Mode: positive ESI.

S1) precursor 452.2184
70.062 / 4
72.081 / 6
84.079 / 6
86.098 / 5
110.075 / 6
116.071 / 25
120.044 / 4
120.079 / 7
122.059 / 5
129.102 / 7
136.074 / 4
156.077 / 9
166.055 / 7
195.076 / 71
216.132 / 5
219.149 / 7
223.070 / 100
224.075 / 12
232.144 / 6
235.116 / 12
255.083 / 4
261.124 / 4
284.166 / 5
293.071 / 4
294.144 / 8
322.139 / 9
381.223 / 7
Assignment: By mass alone: 129.102 C6H13N2O+, 116.071 C5H10NO2+, 72.081 C4H10N+. Retention time: 2.5 min.

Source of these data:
Sample origin: Acinonyx jubatus
Acquired on: maXis
Sample metadata: method: C18 positive ESI maXis; health: healthy; material: feces; treatment: original diet (Special Beef)
Study: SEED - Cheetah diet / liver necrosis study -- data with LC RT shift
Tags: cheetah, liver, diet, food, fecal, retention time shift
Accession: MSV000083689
